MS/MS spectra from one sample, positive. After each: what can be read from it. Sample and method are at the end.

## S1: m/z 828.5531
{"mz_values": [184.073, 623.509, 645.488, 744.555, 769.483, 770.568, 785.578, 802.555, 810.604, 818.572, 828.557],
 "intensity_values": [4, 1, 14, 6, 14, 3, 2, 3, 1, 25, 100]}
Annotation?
Tentative composition C46H80NNaO8P+. This scan alone may not settle the call. Elutes at 5.9 min.

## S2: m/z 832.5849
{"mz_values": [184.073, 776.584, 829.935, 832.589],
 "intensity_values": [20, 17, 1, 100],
 "ann": ["C5H15NO4P+", "", "", "C48H83NO8P+ precursor"]}
What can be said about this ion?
Likely formula C48H82NO8P ([M+H]+, ion C48H83NO8P+). This scan alone may not settle the call. Elutes at 5.9 min.

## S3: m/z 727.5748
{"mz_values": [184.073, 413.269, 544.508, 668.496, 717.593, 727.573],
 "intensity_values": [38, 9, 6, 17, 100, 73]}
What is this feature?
Tentative composition C41H80N2O6P+. Elutes at 6.0 min.

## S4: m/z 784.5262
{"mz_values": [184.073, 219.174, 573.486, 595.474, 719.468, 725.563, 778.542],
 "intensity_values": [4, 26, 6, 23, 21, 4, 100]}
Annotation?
Tentative composition C48H70N3O6+. Another ion of the same compound would help confirm this. Some main peaks are unassigned, so the spectrum may be mixed. Elutes at 5.7 min.

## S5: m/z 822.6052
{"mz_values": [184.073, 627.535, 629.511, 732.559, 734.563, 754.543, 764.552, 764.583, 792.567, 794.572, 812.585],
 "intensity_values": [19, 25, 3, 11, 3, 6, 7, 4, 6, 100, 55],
 "ann": ["C5H15NO4P+", "C41H71O4+", "", "C47H74NO5+ (loss of H11O3P)", "", "", "C44H79NO7P+ (loss of C3H6O)", "", "", "C45H81NO8P+ (loss of C2H4)", ""]}
Best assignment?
Likely formula C47H84NO8P ([M+H]+, ion C47H85NO8P+). Class: Glycerophospholipids. This scan alone may not settle the call. Elutes at 6.0 min.

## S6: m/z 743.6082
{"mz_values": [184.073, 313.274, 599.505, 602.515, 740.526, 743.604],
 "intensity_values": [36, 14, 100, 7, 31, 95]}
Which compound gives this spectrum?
Composition C42H84N2O6P+; not identified further. This scan alone may not settle the call. Elutes at 6.3 min.

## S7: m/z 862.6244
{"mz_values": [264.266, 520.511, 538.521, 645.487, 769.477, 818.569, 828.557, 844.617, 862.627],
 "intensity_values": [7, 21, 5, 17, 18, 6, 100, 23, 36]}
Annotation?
Tentative composition C46H88NO13+. Some main peaks are unassigned, so the spectrum may be mixed. Elutes at 5.9 min.

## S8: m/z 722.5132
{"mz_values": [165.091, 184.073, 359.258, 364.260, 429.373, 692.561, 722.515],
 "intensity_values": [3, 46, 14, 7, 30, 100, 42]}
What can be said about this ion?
Composition C41H73NO7P+; not identified further. Elutes at 6.3 min.

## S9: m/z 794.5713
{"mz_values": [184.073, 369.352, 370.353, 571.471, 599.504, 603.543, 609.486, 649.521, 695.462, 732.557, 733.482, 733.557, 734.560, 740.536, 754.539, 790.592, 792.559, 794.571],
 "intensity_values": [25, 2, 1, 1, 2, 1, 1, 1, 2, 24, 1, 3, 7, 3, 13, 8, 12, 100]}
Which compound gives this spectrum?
Composition C45H81NO8P+; not identified further. Elutes at 6.0 min.

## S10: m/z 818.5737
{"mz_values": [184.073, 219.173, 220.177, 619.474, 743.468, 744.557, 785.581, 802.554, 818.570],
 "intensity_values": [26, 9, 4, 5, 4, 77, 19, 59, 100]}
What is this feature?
Tentative composition C47H81NO8P+. This scan alone may not settle the call. Elutes at 5.9 min.

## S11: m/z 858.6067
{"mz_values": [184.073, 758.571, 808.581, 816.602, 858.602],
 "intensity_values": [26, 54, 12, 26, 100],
 "ann": ["C5H15NO4P+", "", "C46H83NO8P+ (loss of C4H2)", "", "C50H85NO8P+ precursor"]}
Best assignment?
Tentative composition C50H85NO8P+. This scan alone may not settle the call. Elutes at 6.3 min.

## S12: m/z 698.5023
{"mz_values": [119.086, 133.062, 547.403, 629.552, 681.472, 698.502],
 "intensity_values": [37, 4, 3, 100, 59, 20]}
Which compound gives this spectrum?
Tentative composition C42H68NO7+. This scan alone may not settle the call. Elutes at 6.1 min.

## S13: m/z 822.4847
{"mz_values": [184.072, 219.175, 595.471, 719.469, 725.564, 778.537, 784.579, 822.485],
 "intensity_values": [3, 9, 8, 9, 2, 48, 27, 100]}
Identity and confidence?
Tentative composition C48H69KN3O6+. Another ion of the same compound would help confirm this. Elutes at 5.7 min.

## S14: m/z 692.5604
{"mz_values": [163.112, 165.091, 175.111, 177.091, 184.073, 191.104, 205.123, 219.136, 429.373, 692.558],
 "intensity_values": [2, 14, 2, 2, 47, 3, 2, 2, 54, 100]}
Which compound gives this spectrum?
Likely inorganic or metal-containing ion. This scan alone may not settle the call. Elutes at 6.3 min.

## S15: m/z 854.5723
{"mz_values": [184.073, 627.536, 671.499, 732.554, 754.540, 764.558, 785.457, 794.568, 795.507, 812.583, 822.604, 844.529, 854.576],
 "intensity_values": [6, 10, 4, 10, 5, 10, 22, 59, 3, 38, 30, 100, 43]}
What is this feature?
Tentative composition C50H81NO8P+. Some main peaks are unassigned, so the spectrum may be mixed. Elutes at 6.0 min.

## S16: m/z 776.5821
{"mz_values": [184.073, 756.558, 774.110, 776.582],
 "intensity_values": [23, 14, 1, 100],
 "ann": ["C5H15NO4P+", "", "", "C42H83NO9P+ precursor"]}
Which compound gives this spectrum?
Tentative composition C42H83NO9P+. Class: Glycerophospholipids. Elutes at 5.9 min.

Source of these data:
Run type: pooled QC
Method: QTOF positive mode
Project: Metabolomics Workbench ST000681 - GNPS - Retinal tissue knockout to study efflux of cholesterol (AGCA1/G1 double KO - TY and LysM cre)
